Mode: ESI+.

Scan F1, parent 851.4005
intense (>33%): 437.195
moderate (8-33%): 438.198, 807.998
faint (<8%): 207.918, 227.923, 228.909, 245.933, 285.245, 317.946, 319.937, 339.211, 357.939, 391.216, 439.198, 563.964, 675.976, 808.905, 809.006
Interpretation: Ion formula probably C48H60NaO12+. This ion alone may not settle the call. Elutes at 4.0 min.

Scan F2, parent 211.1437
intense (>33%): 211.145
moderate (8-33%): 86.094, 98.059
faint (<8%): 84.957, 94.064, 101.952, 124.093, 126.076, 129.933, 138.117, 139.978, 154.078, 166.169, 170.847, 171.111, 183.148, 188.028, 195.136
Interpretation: Ion formula C11H19N2O2+; adduct and structure open. Elutes at 4.1 min.

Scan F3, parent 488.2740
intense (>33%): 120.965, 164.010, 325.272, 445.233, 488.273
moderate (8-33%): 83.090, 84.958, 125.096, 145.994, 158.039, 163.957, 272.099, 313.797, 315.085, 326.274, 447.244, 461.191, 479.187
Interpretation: Likely the lipid LPE 17:1 (C22H44NO7P, [M+Na]+). Elutes at 4.5 min.
Annotated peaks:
- m/z 125.096 C8H13O+
- m/z 445.233 C20H39NaO7P+ (C2H5N lost)
- m/z 447.244 C20H41NaO7P+ (C2H3N lost)
- m/z 488.273 C22H44NNaO7P+ precursor

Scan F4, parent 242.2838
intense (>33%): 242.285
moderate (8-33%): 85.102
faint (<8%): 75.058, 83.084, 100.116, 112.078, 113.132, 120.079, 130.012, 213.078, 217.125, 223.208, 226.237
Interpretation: Ion formula C16H36N+; adduct and structure open. Elutes at 4.5 min.

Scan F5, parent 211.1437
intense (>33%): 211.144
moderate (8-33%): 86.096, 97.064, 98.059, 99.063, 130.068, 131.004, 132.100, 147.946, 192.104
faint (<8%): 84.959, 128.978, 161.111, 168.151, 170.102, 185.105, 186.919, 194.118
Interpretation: Ion C11H19N2O2+, likely [M+H]+ of C11H18N2O2; structure open. Elutes at 5.0 min.

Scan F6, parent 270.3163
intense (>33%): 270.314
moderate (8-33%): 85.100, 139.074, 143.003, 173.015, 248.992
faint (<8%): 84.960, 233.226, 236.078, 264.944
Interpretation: Ion formula probably C18H40N+. Elutes at 5.2 min.

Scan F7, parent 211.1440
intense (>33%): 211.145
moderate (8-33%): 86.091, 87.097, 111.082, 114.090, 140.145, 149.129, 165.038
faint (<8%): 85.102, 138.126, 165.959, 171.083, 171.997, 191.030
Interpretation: Ion formula probably C11H19N2O2+. Elutes at 5.4 min.

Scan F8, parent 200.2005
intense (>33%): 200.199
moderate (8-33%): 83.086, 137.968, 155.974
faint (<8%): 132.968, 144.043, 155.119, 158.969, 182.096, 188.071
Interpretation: Ion formula probably C12H26NO+. Elutes at 5.4 min.

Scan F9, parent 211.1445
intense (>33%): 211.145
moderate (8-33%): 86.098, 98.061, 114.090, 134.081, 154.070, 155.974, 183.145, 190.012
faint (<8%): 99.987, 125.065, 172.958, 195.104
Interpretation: Ion formula C11H19N2O2+; adduct and structure open. Elutes at 6.0 min.

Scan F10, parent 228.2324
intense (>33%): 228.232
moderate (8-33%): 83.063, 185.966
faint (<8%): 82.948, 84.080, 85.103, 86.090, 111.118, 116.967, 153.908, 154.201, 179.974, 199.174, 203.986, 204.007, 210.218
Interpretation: Ion formula probably C14H30NO+. Elutes at 6.3 min.

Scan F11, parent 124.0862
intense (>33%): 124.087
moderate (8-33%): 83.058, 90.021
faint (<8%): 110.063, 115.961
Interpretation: Ion formula probably C6H10N3+. A better scan would help confirm this. Elutes at 6.8 min.

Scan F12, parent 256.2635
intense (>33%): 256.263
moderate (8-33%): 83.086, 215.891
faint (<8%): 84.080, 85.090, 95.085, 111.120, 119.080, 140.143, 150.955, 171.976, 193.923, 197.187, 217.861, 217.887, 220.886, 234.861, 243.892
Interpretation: Ion C16H34NO+, likely [M+H]+ of C16H33NO; structure open. Elutes at 7.0 min.

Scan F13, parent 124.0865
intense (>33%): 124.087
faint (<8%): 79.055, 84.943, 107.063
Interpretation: Ion C6H10N3+, likely [M+H]+ of C6H9N3; structure open. Elutes at 7.3 min.

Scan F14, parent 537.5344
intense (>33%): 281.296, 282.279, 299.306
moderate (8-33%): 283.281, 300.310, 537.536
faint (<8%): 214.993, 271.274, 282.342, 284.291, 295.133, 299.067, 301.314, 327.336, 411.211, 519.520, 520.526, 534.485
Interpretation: Tentatively N-[2-(hexadecanoylamino)ethyl]hexadecanamide, CCCCCCCCCCCCCCCC(=O)NCCNC(=O)CCCCCCCCCCCCCCC or a related isomer (C34H68N2O2, [M+H]+). Class: Fatty Acyls. Elutes at 7.5 min.
Annotated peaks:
- m/z 281.296 C18H37N2+
- m/z 282.279 C18H36NO+
- m/z 299.306 C18H39N2O+
- m/z 519.520 C34H67N2O+ (H2O lost)
- m/z 537.536 C34H69N2O2+ precursor
Chance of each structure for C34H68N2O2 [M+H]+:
- N-[2-(hexadecanoylamino)ethyl]hexadecanamide, CCCCCCCCCCCCCCCC(=O)NCCNC(=O)CCCCCCCCCCCCCCC: 67%
- none of these: 33%

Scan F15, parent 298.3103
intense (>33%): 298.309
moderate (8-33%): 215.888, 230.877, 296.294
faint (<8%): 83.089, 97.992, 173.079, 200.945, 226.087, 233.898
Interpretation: Ion formula C19H40NO+; adduct and structure open. Elutes at 7.6 min.

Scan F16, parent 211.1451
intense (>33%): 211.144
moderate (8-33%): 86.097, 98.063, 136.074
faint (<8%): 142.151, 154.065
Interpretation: Ion C11H19N2O2+, likely [M+H]+ of C11H18N2O2; structure open. Class: Carboxylic acids and derivatives. Elutes at 7.7 min.
Annotated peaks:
- m/z 86.097 C5H12N+
- m/z 136.074 C8H10NO+ (C3H9NO lost)
- m/z 211.144 C11H19N2O2+ precursor

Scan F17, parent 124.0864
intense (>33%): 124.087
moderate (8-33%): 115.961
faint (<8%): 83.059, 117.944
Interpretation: Ion formula probably C6H10N3+. Elutes at 7.7 min.

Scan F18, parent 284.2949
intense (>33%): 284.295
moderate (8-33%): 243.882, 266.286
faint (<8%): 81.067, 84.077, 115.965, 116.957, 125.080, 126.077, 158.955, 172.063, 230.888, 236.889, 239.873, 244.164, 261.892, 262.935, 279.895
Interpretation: Ion formula C18H38NO+; adduct and structure open. Elutes at 7.7 min.

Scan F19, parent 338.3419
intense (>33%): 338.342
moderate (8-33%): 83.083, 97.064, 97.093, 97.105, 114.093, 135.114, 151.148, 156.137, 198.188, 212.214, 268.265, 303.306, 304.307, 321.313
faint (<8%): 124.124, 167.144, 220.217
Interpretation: Ion formula C22H44NO+; adduct and structure open. Elutes at 7.8 min.

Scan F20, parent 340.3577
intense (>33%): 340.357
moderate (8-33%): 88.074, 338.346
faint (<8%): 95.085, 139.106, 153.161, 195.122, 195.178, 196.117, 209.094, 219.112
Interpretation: Ion formula probably C22H46NO+. A better scan would help confirm this. Elutes at 8.0 min.

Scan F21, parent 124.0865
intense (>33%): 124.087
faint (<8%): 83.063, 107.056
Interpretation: Ion formula probably C6H10N3+. A better scan would help confirm this. Elutes at 8.6 min.

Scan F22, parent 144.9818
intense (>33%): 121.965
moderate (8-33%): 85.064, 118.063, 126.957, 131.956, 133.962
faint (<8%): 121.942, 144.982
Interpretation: Ion formula probably C2H7ClO3P+. A better scan would help confirm this. Much of the strong signal is not assigned to this ion. Elutes at 8.7 min.

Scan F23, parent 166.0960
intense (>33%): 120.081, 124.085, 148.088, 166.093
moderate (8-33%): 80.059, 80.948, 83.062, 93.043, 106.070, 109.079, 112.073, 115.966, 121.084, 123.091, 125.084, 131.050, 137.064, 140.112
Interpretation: Mass differences fit C2H2O to 124.085. By mass alone: 123.091 C7H11N2+. Formula: undetermined. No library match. Elutes at 8.9 min.

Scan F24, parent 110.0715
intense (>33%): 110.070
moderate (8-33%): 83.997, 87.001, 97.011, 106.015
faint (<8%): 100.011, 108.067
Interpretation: Ion C5H8N3+, likely [M+H]+ of C5H7N3; structure open. Elutes at 9.2 min.

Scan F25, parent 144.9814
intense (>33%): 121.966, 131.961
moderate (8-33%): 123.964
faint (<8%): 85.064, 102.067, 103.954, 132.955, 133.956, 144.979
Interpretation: Reads as inorganic or metal-containing ion. Elutes at 9.3 min.

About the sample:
Source given for the study: Homo sapiens
Instrument: maXis
Material: culture supernatant
Strain: Escherichia coli MS 200-1
Medium: reinforced clostridial medium
Setting: aerobic
Method: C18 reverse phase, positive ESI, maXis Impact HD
Extract: SPE, 100% methanol elution
Data set: HMP cultures full set
